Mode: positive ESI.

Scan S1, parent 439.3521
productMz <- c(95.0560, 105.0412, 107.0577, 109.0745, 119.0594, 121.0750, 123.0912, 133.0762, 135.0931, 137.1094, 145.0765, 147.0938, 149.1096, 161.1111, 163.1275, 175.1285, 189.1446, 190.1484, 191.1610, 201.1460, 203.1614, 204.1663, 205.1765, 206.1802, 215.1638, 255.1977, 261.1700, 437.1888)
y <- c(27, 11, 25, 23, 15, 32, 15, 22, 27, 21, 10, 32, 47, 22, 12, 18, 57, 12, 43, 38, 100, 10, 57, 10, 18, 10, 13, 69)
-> By mass alone: 145.0765 C9H9N2+, 133.0762 C8H9N2+. No confident formula. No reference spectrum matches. Elutes at 283 s.

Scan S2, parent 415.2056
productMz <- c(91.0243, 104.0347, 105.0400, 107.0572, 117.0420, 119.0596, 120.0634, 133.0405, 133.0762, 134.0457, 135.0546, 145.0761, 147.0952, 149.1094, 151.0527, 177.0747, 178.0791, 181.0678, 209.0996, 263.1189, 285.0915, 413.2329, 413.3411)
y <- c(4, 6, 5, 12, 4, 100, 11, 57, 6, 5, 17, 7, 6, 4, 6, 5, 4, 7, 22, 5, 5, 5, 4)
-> By mass alone: 145.0761 C9H9N2+, 133.0762 C8H9N2+, 104.0347 C3H6NO3+. No confident formula. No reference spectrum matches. Elutes at 286 s.

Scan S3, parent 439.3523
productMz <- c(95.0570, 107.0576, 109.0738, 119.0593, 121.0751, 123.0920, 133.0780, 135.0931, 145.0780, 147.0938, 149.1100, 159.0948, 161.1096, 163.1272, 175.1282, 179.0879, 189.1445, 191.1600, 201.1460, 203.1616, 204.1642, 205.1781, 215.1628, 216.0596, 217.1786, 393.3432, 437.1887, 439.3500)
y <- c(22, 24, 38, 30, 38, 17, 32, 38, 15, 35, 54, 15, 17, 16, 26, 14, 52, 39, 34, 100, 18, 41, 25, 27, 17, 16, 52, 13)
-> By mass alone: 123.0920 C7H11N2+. No confident formula. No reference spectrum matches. Elutes at 287 s.

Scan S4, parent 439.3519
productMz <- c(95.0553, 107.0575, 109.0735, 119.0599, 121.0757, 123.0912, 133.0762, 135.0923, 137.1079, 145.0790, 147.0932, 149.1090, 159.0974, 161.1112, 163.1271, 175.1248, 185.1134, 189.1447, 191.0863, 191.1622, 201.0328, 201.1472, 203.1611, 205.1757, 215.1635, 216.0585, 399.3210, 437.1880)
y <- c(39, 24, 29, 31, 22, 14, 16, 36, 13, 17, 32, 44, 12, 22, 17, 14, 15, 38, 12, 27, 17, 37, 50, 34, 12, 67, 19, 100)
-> By mass alone: 133.0762 C8H9N2+, 121.0757 C7H9N2+. No confident formula. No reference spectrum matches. Elutes at 289 s.

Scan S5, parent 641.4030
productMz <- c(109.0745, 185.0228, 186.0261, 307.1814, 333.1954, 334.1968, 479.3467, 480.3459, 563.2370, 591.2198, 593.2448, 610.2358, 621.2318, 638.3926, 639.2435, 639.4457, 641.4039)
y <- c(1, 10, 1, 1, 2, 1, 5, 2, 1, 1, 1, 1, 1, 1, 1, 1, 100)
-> Ion formula probably C36H58NaO8+. A better scan would help confirm this. (p = 0.78). Elutes at 292 s.
Possible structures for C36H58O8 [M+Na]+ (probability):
- 0.15 Clavaric acid, CC(CCC(O)C(C)(C)O)C1CCC2(C)C3=C(CCC12C)C1(C)CC(OC(=O)CC(C)(O)CC(=O)O)C(=O)C(C)(C)C1CC3
- 0.85 none of these
Fragment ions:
- 641.4039 precursor
- 480.3459 C28H48O6+•

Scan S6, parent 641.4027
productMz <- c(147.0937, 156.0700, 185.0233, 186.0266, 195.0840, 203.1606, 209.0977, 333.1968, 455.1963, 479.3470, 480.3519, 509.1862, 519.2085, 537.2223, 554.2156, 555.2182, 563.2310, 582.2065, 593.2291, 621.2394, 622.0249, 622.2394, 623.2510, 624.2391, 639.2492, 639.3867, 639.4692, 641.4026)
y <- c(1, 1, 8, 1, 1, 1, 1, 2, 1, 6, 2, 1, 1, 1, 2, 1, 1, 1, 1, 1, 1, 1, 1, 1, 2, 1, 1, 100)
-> Ion formula probably C36H58NaO8+. Elutes at 294 s.

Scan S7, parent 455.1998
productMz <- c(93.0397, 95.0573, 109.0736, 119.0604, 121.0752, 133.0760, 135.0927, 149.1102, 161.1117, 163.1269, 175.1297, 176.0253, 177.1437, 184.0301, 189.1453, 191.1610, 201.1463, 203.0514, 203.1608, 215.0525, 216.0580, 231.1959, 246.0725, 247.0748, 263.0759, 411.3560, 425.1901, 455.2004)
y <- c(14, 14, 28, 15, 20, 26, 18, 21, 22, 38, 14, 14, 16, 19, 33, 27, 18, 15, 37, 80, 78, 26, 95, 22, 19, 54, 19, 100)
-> By mass alone: 133.0760 C8H9N2+, 119.0604 C7H7N2+. No confident formula. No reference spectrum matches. Elutes at 295 s.

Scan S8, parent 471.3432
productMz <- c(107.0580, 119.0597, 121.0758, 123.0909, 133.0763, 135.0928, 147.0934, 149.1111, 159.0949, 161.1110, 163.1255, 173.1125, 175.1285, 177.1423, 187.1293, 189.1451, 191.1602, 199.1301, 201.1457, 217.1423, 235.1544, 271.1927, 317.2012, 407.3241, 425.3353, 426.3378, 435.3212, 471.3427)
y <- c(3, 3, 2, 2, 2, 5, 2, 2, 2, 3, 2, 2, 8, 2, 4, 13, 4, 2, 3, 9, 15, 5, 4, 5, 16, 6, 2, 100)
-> Precursor loses 2 H2O to 435.3212. By mass alone: 133.0763 C8H9N2+, 121.0758 C7H9N2+. No confident formula. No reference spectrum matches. Elutes at 309 s.

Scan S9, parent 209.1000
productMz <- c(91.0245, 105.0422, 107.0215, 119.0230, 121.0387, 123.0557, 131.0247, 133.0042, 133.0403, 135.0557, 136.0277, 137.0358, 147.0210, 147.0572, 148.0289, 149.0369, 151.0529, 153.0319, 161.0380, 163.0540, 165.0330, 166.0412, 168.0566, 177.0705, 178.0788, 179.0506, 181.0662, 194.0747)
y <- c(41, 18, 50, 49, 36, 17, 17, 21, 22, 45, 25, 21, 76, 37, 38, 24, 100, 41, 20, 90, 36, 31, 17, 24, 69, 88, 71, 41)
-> Ion formula probably C12H17OS+. This spectrum alone may not be enough to confirm it. Some main peaks are unassigned, so the spectrum may be mixed. Elutes at 310 s.

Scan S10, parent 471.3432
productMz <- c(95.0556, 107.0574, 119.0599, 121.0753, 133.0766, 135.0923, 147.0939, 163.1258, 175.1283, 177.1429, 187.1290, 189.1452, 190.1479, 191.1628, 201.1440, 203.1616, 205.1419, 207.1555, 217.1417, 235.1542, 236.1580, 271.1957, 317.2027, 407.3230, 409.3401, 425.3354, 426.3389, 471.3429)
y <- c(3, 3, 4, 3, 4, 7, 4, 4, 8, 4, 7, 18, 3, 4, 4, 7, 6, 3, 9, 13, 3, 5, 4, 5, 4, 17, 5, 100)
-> By mass alone: 119.0599 C7H7N2+. No confident formula. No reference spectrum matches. Elutes at 310 s.

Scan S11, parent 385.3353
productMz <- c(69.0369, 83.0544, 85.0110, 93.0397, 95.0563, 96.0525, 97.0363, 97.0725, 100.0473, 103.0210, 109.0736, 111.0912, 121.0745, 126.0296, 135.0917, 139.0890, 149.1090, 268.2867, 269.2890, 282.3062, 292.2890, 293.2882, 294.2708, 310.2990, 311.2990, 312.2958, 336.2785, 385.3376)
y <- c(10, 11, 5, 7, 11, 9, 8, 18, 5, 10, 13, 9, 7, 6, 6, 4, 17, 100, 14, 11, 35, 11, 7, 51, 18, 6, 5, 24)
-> By mass alone: 135.0917 C8H11N2+, 111.0912 C6H11N2+. No confident formula. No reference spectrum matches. Elutes at 331 s.

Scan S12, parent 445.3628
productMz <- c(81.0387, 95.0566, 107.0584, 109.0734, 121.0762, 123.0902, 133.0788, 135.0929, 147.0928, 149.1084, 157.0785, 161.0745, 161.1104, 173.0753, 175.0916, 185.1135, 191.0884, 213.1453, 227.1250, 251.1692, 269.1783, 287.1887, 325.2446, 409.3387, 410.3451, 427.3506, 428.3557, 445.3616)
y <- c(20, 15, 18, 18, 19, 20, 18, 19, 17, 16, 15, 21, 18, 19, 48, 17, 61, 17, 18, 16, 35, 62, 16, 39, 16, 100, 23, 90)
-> Precursor loses H2O to 427.3506. By mass alone: 121.0762 C7H9N2+. No confident formula. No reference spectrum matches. Elutes at 331 s.

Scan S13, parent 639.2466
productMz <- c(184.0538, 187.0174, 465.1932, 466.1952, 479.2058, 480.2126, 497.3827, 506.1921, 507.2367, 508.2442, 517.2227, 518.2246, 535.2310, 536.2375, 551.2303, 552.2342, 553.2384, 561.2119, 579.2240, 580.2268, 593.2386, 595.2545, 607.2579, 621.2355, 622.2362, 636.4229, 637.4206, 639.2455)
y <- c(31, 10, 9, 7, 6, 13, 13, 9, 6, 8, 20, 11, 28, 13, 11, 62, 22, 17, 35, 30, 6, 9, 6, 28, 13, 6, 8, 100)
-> Likely formula C35H34N4O8 ([M+H]+, ion C35H35N4O8+). Elutes at 333 s.

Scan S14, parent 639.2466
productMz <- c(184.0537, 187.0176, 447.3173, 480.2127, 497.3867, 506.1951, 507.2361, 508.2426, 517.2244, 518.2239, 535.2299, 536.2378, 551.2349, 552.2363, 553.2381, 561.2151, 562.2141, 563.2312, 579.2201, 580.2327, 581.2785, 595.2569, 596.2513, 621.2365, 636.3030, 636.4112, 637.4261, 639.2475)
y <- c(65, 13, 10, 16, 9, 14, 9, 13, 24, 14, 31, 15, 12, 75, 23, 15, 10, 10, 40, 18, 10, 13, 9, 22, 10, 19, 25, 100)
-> Likely formula C35H34N4O8 ([M+H]+, ion C35H35N4O8+). Elutes at 336 s.

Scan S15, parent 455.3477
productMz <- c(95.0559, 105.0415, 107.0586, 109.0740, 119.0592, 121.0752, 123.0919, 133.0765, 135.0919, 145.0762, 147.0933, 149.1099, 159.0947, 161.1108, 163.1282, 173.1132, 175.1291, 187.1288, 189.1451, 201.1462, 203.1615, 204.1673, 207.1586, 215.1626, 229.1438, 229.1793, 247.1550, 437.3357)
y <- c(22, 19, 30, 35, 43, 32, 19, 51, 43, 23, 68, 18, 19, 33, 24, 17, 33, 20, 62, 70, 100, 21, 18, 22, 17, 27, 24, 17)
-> Precursor loses H2O to 437.3357. By mass alone: 145.0762 C9H9N2+, 135.0919 C8H11N2+, 133.0765 C8H9N2+, 123.0919 C7H11N2+. No confident formula. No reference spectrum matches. Elutes at 346 s.

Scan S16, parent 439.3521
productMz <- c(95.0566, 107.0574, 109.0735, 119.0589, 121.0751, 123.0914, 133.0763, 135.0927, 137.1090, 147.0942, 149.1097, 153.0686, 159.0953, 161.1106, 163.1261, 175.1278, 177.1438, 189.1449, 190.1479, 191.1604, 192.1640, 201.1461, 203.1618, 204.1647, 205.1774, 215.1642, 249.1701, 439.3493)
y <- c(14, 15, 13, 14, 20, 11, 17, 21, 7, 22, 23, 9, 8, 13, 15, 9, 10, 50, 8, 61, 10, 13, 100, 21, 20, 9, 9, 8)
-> By mass alone: 133.0763 C8H9N2+, 123.0914 C7H11N2+. No confident formula. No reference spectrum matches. Elutes at 354 s.

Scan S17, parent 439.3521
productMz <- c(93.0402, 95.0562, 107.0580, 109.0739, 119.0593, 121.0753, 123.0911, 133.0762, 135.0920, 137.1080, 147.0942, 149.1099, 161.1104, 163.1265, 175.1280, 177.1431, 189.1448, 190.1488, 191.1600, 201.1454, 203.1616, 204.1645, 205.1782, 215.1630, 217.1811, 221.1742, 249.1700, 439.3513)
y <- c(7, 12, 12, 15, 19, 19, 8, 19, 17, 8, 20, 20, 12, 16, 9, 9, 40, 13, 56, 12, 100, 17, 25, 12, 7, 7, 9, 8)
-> By mass alone: 135.0920 C8H11N2+, 133.0762 C8H9N2+. No confident formula. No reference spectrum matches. Elutes at 358 s.

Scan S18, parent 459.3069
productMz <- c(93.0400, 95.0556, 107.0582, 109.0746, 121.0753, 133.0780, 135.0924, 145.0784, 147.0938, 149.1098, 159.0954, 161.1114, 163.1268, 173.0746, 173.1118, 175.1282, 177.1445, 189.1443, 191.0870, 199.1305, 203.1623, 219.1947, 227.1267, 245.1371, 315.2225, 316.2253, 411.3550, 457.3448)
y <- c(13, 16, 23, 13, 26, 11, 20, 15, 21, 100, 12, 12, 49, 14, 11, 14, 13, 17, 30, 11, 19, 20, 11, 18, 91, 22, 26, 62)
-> No confident formula. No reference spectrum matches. Elutes at 358 s.

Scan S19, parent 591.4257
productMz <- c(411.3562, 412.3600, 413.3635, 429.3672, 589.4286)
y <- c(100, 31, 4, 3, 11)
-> Ion formula probably C35H59O7+. A better scan would help confirm this. Some main peaks are unassigned, so the spectrum may be mixed. Elutes at 359 s.

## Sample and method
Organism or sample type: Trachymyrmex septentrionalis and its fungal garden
Mass spectrometer: impact HD
Study design: Extracts of Trachymyrmex septentrionalis fungus gardens were collected on sampling trips in New Jersey (2017) and North Carolina (2019) and profiled by LC-MS/MS. The design is observational, comparing sampling region and garden chamber, with blanks, QC and standards included.
Extract: dichloromethane:methanol 2:1
Chamber: top
Material: fungus garden
Latitude and longitude as deposited: 35.86 N, 78.76 W
Study: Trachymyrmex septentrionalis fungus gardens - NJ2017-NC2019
